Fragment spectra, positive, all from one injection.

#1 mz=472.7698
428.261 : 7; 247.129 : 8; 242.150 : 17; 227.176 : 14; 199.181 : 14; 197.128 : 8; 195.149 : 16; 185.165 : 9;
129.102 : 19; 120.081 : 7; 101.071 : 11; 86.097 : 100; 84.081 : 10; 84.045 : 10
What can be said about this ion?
By mass alone: 129.102 C6H13N2O+, 120.081 C8H10N+, 101.071 C4H9N2O+, 86.097 C5H12N+, 84.081 C5H10N+, 84.045 C4H6NO+. Commonly read as 86.097 (leucine or isoleucine immonium), though other structures fit. It comes off at 4.6 min.

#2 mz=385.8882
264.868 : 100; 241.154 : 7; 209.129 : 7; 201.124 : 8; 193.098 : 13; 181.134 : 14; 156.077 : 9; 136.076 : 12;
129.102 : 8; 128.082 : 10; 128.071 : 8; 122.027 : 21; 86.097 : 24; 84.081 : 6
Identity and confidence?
By mass alone: 156.077 C6H10N3O2+, 136.076 C8H10NO+, 129.102 C6H13N2O+, 128.082 C5H10N3O+, 128.071 C6H10NO2+, 86.097 C5H12N+, 84.081 C5H10N+. Commonly read as 86.097 (leucine or isoleucine immonium), though other structures fit. It comes off at 4.2 min.

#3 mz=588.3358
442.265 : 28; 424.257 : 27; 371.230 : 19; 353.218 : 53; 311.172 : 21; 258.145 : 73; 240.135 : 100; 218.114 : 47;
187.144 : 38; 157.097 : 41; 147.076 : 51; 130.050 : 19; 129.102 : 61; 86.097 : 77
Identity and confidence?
Best ion formula, uncertain: C25H46N7O9+. It comes off at 3.1 min.
Assigned peaks: 424.257 = C22H36N2O6+• | 371.230 = C17H31N4O5+ | 311.172 = C14H23N4O4+ | 258.145 = C11H20N3O4+ | 240.135 = C11H18N3O3+ | 218.114 = C8H16N3O4+ | 187.144 = C9H19N2O2+ | 157.097 = C7H13N2O2+ | 147.076 = C5H11N2O3+ | 130.050 = C5H8NO3+ | 129.102 = C6H13N2O+ | 86.097 = C5H12N+

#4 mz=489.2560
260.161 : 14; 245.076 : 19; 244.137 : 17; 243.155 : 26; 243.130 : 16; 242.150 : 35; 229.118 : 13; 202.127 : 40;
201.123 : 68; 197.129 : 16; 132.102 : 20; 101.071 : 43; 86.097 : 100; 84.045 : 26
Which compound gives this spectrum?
Best ion formula, uncertain: C21H37N4O9+. The call may need more than this one scan. It comes off at 4.4 min.
Assigned peaks: 260.161 = C11H22N3O4+ | 245.076 = C9H13N2O6+ | 243.130 = C6H19N4O6+ | 242.150 = C11H20N3O3+ | 229.118 = C10H17N2O4+ | 201.123 = C9H17N2O3+ | 197.129 = C10H17N2O2+ | 132.102 = C6H14NO2+ | 101.071 = C4H9N2O+ | 86.097 = C5H12N+ | 84.045 = C4H6NO+

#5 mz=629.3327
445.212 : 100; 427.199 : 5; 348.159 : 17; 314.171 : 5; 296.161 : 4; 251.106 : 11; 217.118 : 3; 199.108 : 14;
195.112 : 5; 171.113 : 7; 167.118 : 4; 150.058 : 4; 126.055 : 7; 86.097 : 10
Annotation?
By mass alone: 171.113 C8H15N2O2+, 126.055 C6H8NO2+, 86.097 C5H12N+. It comes off at 4.2 min.

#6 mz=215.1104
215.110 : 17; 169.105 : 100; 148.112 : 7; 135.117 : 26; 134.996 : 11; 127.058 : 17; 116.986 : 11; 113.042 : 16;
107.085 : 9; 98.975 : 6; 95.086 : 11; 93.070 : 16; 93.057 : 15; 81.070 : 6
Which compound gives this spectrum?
C11H19O2S+; most likely C11H18O2S as [M+H]+. No structure assigned. It comes off at 5.0 min.
Assigned peaks: 215.110 = C11H19O2S+ precursor | 169.105 = C10H17S+ (CH2O2 lost) | 135.117 = C10H15+ (CH4O2S lost) | 127.058 = C7H11S+ (C4H8O2 lost) | 113.042 = C6H9S+ | 107.085 = C8H11+ | 95.086 = C7H11+ | 93.070 = C7H9+ | 81.070 = C6H9+

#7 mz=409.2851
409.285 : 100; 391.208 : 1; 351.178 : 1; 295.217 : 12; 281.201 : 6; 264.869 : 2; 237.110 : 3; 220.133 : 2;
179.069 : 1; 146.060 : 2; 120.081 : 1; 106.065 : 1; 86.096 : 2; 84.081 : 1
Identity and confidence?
Candidate ion formulas, none certain: C26H37N2O2+ (59% of fragment height). The first would be C26H36N2O2 as [M+H]+. If C26H37N2O2+: peaks explained: 295.217 C20H27N2+, 281.201 C19H25N2+, 220.133 C13H18NO2+, 146.060 C9H8NO+, 120.081 C8H10N+, 106.065 C7H8N+, 86.096 C5H12N+, 84.081 C5H10N+. It comes off at 5.3 min.

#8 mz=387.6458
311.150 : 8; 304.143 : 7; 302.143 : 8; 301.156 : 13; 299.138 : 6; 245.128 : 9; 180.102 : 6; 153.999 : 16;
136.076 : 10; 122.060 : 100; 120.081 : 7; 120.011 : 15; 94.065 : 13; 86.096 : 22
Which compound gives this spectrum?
By mass alone: 136.076 C8H10NO+, 122.060 C7H8NO+, 120.081 C8H10N+, 94.065 C6H8N+, 86.096 C5H12N+. Commonly read as 86.096 (leucine or isoleucine immonium), though other structures fit. It comes off at 4.8 min.

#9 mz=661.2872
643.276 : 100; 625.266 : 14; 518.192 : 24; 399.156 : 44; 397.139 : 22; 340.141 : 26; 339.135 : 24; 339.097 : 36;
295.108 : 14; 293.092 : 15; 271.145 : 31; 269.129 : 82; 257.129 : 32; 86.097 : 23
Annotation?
Best ion formula, uncertain: C35H41N4O9+. The call may need more than this one scan. It comes off at 4.8 min.
Assigned peaks: 643.276 = C35H39N4O8+ (H2O lost) | 625.266 = C35H37N4O7+ (2 H2O lost) | 518.192 = C28H28N3O7+ | 399.156 = C21H23N2O6+ | 397.139 = C21H21N2O6+ | 340.141 = C19H20N2O4+• | 339.135 = C19H19N2O4+ | 339.097 = C18H15N2O5+ | 295.108 = C17H15N2O3+ | 293.092 = C17H13N2O3+ | 271.145 = C16H19N2O2+ | 269.129 = C16H17N2O2+ | 257.129 = C15H17N2O2+ | 86.097 = C5H12N+

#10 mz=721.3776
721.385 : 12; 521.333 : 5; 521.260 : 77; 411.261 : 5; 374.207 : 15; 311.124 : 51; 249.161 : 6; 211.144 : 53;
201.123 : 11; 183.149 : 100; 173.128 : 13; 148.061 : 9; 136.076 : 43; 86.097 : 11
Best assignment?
Best ion formula, uncertain: C34H53N6O11+. It comes off at 4.1 min.
Assigned peaks: 721.385 = C34H53N6O11+ precursor | 521.260 = C25H37N4O8+ | 411.261 = C20H35N4O5+ | 374.207 = C20H28N3O4+ | 311.124 = C14H19N2O6+ | 211.144 = C11H19N2O2+ | 201.123 = C9H17N2O3+ | 183.149 = C10H19N2O+ | 173.128 = C8H17N2O2+ | 148.061 = C5H10NO4+ | 136.076 = C8H10NO+ | 86.097 = C5H12N+

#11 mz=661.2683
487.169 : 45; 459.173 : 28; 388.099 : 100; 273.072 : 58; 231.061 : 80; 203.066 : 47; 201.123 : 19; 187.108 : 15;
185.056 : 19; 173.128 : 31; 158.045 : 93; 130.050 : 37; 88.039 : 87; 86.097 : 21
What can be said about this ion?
By mass alone: 173.128 C8H17N2O2+, 158.045 C6H8NO4+, 130.050 C5H8NO3+, 88.039 C3H6NO2+, 86.097 C5H12N+. Commonly read as 86.097 (leucine or isoleucine immonium), though other structures fit. It comes off at 3.7 min.

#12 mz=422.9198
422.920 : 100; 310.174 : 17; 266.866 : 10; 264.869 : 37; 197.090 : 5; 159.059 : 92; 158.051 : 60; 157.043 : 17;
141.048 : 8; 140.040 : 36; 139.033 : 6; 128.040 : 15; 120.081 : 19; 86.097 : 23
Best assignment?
By mass alone: 120.081 C8H10N+, 86.097 C5H12N+. Commonly read as 120.081 (phenylalanine immonium), 86.097 (leucine or isoleucine immonium), though other structures fit. It comes off at 4.6 min.

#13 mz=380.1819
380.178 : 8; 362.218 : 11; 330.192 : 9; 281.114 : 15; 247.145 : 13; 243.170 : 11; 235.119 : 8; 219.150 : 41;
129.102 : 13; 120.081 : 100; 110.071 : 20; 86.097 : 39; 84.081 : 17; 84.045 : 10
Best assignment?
C18H26N3O6+; most likely C18H25N3O6 as [M+H]+. No structure assigned. It comes off at 2.9 min.
Assigned peaks: 380.178 = C18H26N3O6+ precursor | 281.114 = C13H17N2O5+ (C5H9NO lost) | 247.145 = C14H19N2O2+ | 243.170 = C12H23N2O3+ | 235.119 = C10H19O6+ | 219.150 = C13H19N2O+ | 129.102 = C6H13N2O+ | 120.081 = C8H10N+ | 110.071 = C5H8N3+ | 86.097 = C5H12N+ | 84.081 = C5H10N+ | 84.045 = C4H6NO+

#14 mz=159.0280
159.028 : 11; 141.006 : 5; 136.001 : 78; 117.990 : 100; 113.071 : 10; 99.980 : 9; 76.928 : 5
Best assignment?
Likely inorganic or metal-containing ion. This scan alone may not settle the call. It comes off at 0.7 min.

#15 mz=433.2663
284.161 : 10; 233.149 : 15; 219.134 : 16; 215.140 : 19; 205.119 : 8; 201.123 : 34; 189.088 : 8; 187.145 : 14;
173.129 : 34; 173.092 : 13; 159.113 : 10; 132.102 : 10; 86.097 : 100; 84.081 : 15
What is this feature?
C19H37N4O7+; most likely C19H36N4O7 as [M+H]+. No structure assigned. It comes off at 3.6 min.
Assigned peaks: 284.161 = C13H22N3O4+ | 233.149 = C10H21N2O4+ | 219.134 = C9H19N2O4+ | 215.140 = C10H19N2O3+ | 205.119 = C8H17N2O4+ | 201.123 = C9H17N2O3+ | 189.088 = C7H13N2O4+ | 187.145 = C9H19N2O2+ | 173.129 = C8H17N2O2+ | 173.092 = C7H13N2O3+ | 159.113 = C7H15N2O2+ | 132.102 = C6H14NO2+ | 86.097 = C5H12N+ | 84.081 = C5H10N+

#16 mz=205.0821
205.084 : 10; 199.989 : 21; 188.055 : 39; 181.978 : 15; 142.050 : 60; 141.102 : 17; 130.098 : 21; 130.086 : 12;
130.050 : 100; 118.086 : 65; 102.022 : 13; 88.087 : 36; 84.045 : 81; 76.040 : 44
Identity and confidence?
Tentatively Glutamylglycine, NC(CCC(=O)NCC(=O)O)C(=O)O (C7H12N2O5, [M+H]+). It comes off at 0.8 min.
Assigned peaks: 205.084 = C7H13N2O5+ precursor | 188.055 = C7H10NO5+ (NH3 lost) | 142.050 = C6H8NO3+ (CH5NO2 lost) | 130.086 = C6H12NO2+ (CHNO3 lost) | 130.050 = C5H8NO3+ (C2H5NO2 lost) | 118.086 = C5H12NO2+ (C2HNO3 lost) | 84.045 = C4H6NO+ | 76.040 = C2H6NO2+
Possible structures for C7H12N2O5 [M+H]+ (probability): Glutamylglycine, NC(CCC(=O)NCC(=O)O)C(=O)O (0.68) | other (0.32)

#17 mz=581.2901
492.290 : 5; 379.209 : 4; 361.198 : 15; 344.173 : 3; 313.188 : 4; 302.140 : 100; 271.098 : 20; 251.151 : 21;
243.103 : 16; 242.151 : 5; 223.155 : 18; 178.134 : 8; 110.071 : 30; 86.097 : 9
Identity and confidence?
By mass alone: 110.071 C5H8N3+, 86.097 C5H12N+. Commonly read as 110.071 (histidine immonium), though other structures fit. It comes off at 3.3 min.

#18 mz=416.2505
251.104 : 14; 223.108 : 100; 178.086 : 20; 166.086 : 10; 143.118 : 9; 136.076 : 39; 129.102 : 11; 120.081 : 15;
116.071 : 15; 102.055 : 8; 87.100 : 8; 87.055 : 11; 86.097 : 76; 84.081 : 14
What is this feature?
Candidate ion formulas, none certain: C18H34N5O6+ (91% of fragment height). By mass alone: 166.086 C9H12NO2+, 143.118 C7H15N2O+, 136.076 C8H10NO+, 129.102 C6H13N2O+, 120.081 C8H10N+, 116.071 C5H10NO2+, 102.055 C4H8NO2+, 87.055 C3H7N2O+, 86.097 C5H12N+, 84.081 C5H10N+. Commonly read as 136.076 (tyrosine immonium), 120.081 (phenylalanine immonium), 86.097 (leucine or isoleucine immonium), though other structures fit. It comes off at 4.2 min.

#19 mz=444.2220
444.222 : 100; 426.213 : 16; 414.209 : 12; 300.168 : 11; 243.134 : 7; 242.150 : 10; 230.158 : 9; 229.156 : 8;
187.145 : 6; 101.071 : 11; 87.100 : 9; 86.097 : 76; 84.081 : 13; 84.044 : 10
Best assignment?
Candidate ion formulas, none certain: C20H31N5NaO5+ (73% of fragment height). By mass alone: 101.071 C4H9N2O+, 86.097 C5H12N+, 84.081 C5H10N+, 84.044 C4H6NO+. Commonly read as 86.097 (leucine or isoleucine immonium), 84.081 (lysine or pipecolate immonium), though other structures fit. It comes off at 4.4 min.

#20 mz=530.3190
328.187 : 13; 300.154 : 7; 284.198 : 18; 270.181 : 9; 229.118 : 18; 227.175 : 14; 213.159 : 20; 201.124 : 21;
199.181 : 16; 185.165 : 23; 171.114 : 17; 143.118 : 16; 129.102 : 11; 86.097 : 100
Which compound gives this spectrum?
Best ion formula, uncertain: C24H44N5O8+. It comes off at 4.4 min.
Assigned peaks: 328.187 = C15H26N3O5+ | 270.181 = C13H24N3O3+ | 229.118 = C10H17N2O4+ | 227.175 = C12H23N2O2+ | 213.159 = C11H21N2O2+ | 201.124 = C9H17N2O3+ | 199.181 = C11H23N2O+ | 185.165 = C10H21N2O+ | 171.114 = C8H15N2O2+ | 143.118 = C7H15N2O+ | 129.102 = C6H13N2O+ | 86.097 = C5H12N+

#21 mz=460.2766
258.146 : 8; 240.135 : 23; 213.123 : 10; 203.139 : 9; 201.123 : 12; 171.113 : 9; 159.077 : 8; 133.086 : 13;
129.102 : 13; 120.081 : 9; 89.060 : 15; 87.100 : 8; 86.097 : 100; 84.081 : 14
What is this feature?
C20H38N5O7+; most likely C20H37N5O7 as [M+H]+. No structure assigned. This scan alone may not settle the call. It comes off at 3.9 min.
Assigned peaks: 258.146 = C11H20N3O4+ | 240.135 = C11H18N3O3+ | 213.123 = C10H17N2O3+ | 203.139 = C9H19N2O3+ | 201.123 = C9H17N2O3+ | 171.113 = C8H15N2O2+ | 159.077 = C6H11N2O3+ | 133.086 = C6H13O3+ | 129.102 = C6H13N2O+ | 120.081 = C8H10N+ | 89.060 = C4H9O2+ | 86.097 = C5H12N+ | 84.081 = C5H10N+

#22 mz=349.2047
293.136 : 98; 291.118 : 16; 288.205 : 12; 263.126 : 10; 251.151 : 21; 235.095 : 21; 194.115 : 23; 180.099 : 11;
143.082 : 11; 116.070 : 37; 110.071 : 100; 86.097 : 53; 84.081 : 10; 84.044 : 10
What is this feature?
By mass alone: 143.082 C6H11N2O2+, 116.070 C5H10NO2+, 110.071 C5H8N3+, 86.097 C5H12N+, 84.081 C5H10N+, 84.044 C4H6NO+. Commonly read as 110.071 (histidine immonium), 86.097 (leucine or isoleucine immonium), though other structures fit. It comes off at 5.3 min.

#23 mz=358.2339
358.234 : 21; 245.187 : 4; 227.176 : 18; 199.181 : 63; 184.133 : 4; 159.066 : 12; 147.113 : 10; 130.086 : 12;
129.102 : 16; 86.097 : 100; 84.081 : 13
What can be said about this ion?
C17H32N3O5+; most likely C17H31N3O5 as [M+H]+. No structure assigned. It comes off at 5.0 min.
Assigned peaks: 358.234 = C17H32N3O5+ precursor | 245.187 = C12H25N2O3+ | 227.176 = C12H23N2O2+ | 199.181 = C11H23N2O+ | 184.133 = C10H18NO2+ | 159.066 = C7H11O4+ | 147.113 = C6H15N2O2+ | 130.086 = C6H12NO2+ | 129.102 = C6H13N2O+ | 86.097 = C5H12N+ | 84.081 = C5H10N+

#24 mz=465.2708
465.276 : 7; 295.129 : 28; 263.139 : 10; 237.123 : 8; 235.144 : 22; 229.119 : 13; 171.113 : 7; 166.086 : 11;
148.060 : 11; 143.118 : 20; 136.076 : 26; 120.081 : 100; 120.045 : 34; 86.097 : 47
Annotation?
Best ion formula, uncertain: C23H37N4O6+. It comes off at 4.3 min.
Assigned peaks: 465.276 = C23H37N4O6+ precursor | 295.129 = C14H19N2O5+ | 263.139 = C14H19N2O3+ | 237.123 = C12H17N2O3+ | 235.144 = C13H19N2O2+ | 229.119 = C10H17N2O4+ | 171.113 = C8H15N2O2+ | 166.086 = C9H12NO2+ | 148.060 = C5H10NO4+ | 143.118 = C7H15N2O+ | 136.076 = C8H10NO+ | 120.081 = C8H10N+ | 120.045 = C7H6NO+ | 86.097 = C5H12N+
Possible structures for C23H36N4O6 [M+H]+ (probability): CC(C)CC(NC(=O)C(NC(=O)C(N)Cc1ccccc1)C(C)C)C(=O)NC(CO)C(=O)O (0.10) | other (0.90)

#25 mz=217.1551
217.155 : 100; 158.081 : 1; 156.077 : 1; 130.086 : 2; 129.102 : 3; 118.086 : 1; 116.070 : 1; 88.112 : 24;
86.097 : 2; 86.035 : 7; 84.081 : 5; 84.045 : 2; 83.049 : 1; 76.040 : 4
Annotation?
C10H21N2O3+; most likely C10H20N2O3 as [M+H]+. No structure assigned. It comes off at 1.2 min.
Assigned peaks: 217.155 = C10H21N2O3+ precursor | 158.081 = C7H12NO3+ (C3H9N lost) | 130.086 = C6H12NO2+ (C4H9NO lost) | 129.102 = C6H13N2O+ (C4H8O2 lost) | 116.070 = C5H10NO2+ | 88.112 = C5H14N+ | 86.097 = C5H12N+ | 84.081 = C5H10N+ | 84.045 = C4H6NO+ | 83.049 = C5H7O+ | 76.040 = C2H6NO2+

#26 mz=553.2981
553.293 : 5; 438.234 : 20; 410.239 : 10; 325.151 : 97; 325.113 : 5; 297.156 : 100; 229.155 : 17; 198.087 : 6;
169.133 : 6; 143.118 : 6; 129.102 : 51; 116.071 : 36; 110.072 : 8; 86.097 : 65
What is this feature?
C25H41N6O8+; most likely C25H40N6O8 as [M+H]+. No structure assigned. It comes off at 4.7 min.
Assigned peaks: 553.293 = C25H41N6O8+ precursor | 438.234 = C20H32N5O6+ | 410.239 = C19H32N5O5+ | 325.151 = C14H21N4O5+ | 297.156 = C13H21N4O4+ | 229.155 = C11H21N2O3+ | 198.087 = C8H12N3O3+ | 169.133 = C9H17N2O+ | 143.118 = C7H15N2O+ | 129.102 = C6H13N2O+ | 116.071 = C5H10NO2+ | 110.072 = C5H8N3+ | 86.097 = C5H12N+
Possible structures for C25H40N6O8 [M+H]+ (probability): CC(C)CC(NC(=O)C(NC(=O)CNC(=O)CNC(=O)C1CCC(=O)N1)C(C)C)C(=O)N1CCCC1C(=O)O (in silico) (0.07) | CCC(C)C(NC(=O)C(NC(=O)CNC(=O)CNC(=O)C1CCC(=O)N1)C(C)C)C(=O)N1CCCC1C(=O)O (in silico) (0.05) | other (0.88)

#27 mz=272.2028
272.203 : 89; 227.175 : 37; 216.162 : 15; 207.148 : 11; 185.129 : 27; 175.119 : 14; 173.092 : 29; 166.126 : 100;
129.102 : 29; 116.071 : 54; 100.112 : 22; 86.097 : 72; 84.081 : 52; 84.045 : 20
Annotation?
By mass alone: 100.112 C6H14N+, 86.097 C5H12N+, 84.081 C5H10N+, 84.045 C4H6NO+. Commonly read as 86.097 (leucine or isoleucine immonium), 84.081 (lysine or pipecolate immonium), 84.045 (glutamate or glutamine fragment), though other structures fit. It comes off at 1.9 min.

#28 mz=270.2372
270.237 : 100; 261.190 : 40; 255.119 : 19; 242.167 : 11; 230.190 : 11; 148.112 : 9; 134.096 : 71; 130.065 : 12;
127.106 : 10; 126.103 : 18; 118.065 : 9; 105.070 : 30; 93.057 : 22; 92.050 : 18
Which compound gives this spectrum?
No confident match or formula. It comes off at 5.4 min.

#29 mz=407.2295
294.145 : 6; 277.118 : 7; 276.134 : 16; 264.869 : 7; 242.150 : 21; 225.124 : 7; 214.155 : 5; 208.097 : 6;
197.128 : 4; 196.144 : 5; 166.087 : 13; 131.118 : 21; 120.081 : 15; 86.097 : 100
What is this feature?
[M+H]+ of C20H30N4O5; a weak lead is Leu-Gln-Phe, CC(C)CC(N)C(=O)NC(CCC(N)=O)C(=O)NC(Cc1ccccc1)C(=O)O or something close to it. It comes off at 4.4 min.
Assigned peaks: 294.145 = C14H20N3O4+ | 277.118 = C14H17N2O4+ | 276.134 = C14H18N3O3+ | 242.150 = C11H20N3O3+ | 225.124 = C11H17N2O3+ | 214.155 = C10H20N3O2+ | 208.097 = C11H14NO3+ | 197.128 = C10H17N2O2+ | 196.144 = C10H18N3O+ | 166.087 = C9H12NO2+ | 131.118 = C6H15N2O+ | 120.081 = C8H10N+ | 86.097 = C5H12N+
Possible structures for C20H30N4O5 [M+H]+ (probability): Ile-Gln-Phe, CCC(C)C(N)C(=O)NC(CCC(N)=O)C(=O)NC(Cc1ccccc1)C(=O)O (0.30) | Leu-Gln-Phe, CC(C)CC(N)C(=O)NC(CCC(N)=O)C(=O)NC(Cc1ccccc1)C(=O)O (0.11) | other (0.59)

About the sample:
Source given for the study: Coral
MS platform: Q Exactive
Dataset: Coral Organelles
